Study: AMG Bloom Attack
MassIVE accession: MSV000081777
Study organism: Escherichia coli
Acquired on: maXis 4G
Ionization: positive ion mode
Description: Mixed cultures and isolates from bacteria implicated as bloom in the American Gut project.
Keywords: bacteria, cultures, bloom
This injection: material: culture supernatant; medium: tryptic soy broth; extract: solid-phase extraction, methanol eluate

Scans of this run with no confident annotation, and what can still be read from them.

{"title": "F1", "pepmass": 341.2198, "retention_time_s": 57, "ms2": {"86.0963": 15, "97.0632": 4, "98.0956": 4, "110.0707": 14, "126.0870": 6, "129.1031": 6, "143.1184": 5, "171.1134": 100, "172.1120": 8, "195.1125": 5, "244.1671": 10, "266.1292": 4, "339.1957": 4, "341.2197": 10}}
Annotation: Possibly a dimer of the ion at 171.1134. By mass alone: 172.1120 C12H14N+, 86.0963 C5H12N+. Tentative formulas, best first: C21H29N2O2+ 0.11. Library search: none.

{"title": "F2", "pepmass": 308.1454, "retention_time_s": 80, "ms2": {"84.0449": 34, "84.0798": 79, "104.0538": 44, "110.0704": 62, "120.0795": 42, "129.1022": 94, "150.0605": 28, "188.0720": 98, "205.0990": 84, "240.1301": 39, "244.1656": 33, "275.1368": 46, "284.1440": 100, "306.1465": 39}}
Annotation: By mass alone: 84.0798 C5H10N+, 84.0449 C4H6NO+. No confident formula. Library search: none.

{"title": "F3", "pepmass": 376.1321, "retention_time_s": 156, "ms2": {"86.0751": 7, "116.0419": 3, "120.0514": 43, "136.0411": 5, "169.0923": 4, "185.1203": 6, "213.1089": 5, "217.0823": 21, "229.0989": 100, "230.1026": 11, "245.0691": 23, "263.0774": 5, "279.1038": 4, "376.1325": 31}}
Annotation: Tentative formulas, best first: C18H22N3O4S+ 0.67. If right, neutral C18H21N3O4S, [M+H]+. If C18H22N3O4S+: fragment formulas: 245.0691 C16H9N2O+, 136.0411 C4H10NO2S+. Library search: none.
